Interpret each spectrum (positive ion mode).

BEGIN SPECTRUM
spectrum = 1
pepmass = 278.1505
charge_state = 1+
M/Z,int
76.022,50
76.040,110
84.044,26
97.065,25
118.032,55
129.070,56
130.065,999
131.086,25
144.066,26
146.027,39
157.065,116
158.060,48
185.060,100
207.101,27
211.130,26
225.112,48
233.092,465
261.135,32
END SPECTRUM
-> C14H20N3O3+; most likely C14H16N2O3 as [M+NH4]+. No structure assigned. Estimated probability 0.73. RT = 143 s.
Assigned peaks: 76.040 = C2H6NO2+; 129.070 = C10H9+; 130.065 = C9H8N+; 157.065 = C11H9O+; 158.060 = C10H8NO+; 185.060 = C12H9O2+ (loss of C2H11N3O); 233.092 = C12H13N2O3+ (loss of C2H7N)

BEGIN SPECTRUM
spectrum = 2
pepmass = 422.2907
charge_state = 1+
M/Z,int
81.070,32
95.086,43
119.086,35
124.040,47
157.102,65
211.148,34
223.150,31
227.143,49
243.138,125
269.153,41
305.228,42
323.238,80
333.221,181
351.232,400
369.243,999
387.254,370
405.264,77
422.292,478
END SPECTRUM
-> [M+NH4]+ of C24H36O5; a weak lead is 3a-7,12-diketo-cholanic-acid, CC(CCC(=O)O)C1CCC2C3C(=O)CC4CC(O)CCC4(C)C3CC(=O)C12C or something close to it. Class: Steroids and steroid derivatives. Estimated probability 0.68. RT = 244 s.
Structure candidates for C24H36O5 [M+NH4]+, most likely first: 3a-7,12-diketo-cholanic-acid, CC(CCC(=O)O)C1CCC2C3C(=O)CC4CC(O)CCC4(C)C3CC(=O)C12C: 45%; something else: 55%
Assigned peaks: 95.086 = C7H11+; 157.102 = C12H13+; 227.143 = C16H19O+; 305.228 = C23H29+; 323.238 = C23H31O+ (loss of CH9NO4); 333.221 = C24H29O+ (loss of H11NO4); 351.232 = C24H31O2+ (loss of H9NO3); 369.243 = C24H33O3+ (loss of 2 H2O + NH3); 387.254 = C24H35O4+ (loss of H2O + NH3); 405.264 = C24H37O5+ (loss of NH3); 422.292 = precursor

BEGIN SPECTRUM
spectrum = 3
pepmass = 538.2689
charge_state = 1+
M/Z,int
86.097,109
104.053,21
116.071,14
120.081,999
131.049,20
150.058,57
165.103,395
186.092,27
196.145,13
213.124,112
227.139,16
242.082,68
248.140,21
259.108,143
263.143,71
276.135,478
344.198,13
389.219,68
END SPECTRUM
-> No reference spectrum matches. No formula scored well. Small ions: 165.103 C9H13N2O+, 120.081 C8H10N+, 86.097 C5H12N+. RT = 144 s

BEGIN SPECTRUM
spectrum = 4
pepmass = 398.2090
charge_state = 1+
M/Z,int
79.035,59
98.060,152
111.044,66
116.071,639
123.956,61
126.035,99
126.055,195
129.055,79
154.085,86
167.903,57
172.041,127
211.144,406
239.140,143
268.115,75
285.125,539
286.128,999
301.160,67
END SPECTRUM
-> C17H33N3NaO4S+; most likely C17H33N3O4S as [M+Na]+. No structure assigned. Class: Carboxylic acids and derivatives. Another ion of the same compound would help confirm this. Estimated probability 0.92. RT = 141 s.
Assigned peaks: 98.060 = C5H8NO+; 111.044 = C6H7O2+; 116.071 = C5H10NO2+; 126.035 = C4H9NNaS+; 126.055 = C6H8NO2+; 129.055 = C6H9O3+; 154.085 = C6H13NNaO2+; 172.041 = C5H11NNaO2S+; 211.144 = C11H19N2O2+; 285.125 = C11H22N2NaO3S+; 301.160 = C14H25N2O3S+ (loss of C3H8NNaO)

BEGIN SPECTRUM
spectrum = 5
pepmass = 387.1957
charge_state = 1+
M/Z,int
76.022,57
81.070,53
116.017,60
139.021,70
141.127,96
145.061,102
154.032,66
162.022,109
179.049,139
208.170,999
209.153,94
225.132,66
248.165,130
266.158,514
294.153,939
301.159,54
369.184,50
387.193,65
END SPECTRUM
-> Ion formula probably C18H31N2O5S+. Estimated probability 0.53. RT = 212 s.
Assigned peaks: 76.022 = C2H6NS+; 81.070 = C6H9+; 116.017 = C4H6NOS+; 139.021 = C7H7OS+; 141.127 = C9H17O+; 145.061 = C5H9N2O3+; 154.032 = C7H8NOS+; 162.022 = C5H8NO3S+; 208.170 = C13H22NO+; 209.153 = C13H21O2+; 225.132 = C13H21OS+; 248.165 = C15H22NO2+; 266.158 = C15H24NOS+; 294.153 = C16H24NO2S+ (loss of C2H7NO3); 301.159 = C14H25N2O3S+ (loss of C4H6O2); 369.184 = C18H29N2O4S+ (loss of H2O); 387.193 = precursor

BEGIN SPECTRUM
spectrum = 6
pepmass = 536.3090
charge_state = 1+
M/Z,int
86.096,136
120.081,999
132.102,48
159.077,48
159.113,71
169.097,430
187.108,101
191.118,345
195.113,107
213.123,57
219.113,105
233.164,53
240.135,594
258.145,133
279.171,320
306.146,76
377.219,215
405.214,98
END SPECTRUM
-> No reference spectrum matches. Formula candidates: C26H42N5O7+ (score 0.14, explains 100%). Small ions: 169.097 C8H13N2O2+, 159.113 C7H15N2O2+, 120.081 C8H10N+, 86.096 C5H12N+. RT = 140 s

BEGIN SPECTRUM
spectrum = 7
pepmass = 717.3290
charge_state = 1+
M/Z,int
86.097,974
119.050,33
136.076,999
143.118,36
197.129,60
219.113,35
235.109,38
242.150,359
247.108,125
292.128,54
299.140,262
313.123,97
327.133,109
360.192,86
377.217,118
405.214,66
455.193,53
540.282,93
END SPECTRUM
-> Ion formula probably C34H49N6O9S+. Estimated probability 0.56. RT = 139 s.
Assigned peaks: 86.097 = C5H12N+; 136.076 = C8H10NO+; 197.129 = C10H17N2O2+; 242.150 = C11H20N3O3+; 247.108 = C13H15N2O3+; 377.217 = C18H33O8+

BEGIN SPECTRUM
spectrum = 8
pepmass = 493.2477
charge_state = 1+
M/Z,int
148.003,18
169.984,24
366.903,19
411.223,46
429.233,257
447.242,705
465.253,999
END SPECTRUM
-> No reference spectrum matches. Formula candidates: C24H37N4O5S+ (score 0.10, explains 95%). Precursor loses CO to 465.253, CH2O2 to 447.242, CH2O2 + H2O to 429.233. RT = 234 s

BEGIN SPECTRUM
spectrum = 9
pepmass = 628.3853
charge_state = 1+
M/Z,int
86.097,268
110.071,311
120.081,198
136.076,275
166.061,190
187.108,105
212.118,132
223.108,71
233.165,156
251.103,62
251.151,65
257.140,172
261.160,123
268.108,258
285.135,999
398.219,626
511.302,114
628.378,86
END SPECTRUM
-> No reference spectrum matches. No formula scored well. Small ions: 136.076 C8H10NO+, 120.081 C8H10N+, 110.071 C5H8N3+, 86.097 C5H12N+. RT = 142 s

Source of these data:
Organism or sample type: Mus musculus
Mass spectrometer: Q Exactive
Preparation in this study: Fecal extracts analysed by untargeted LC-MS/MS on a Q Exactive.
Sample: medium: high-fat diet; treatment: BSH active (BSH+); material: feces
Data set: BSH diet mouse fecal QE
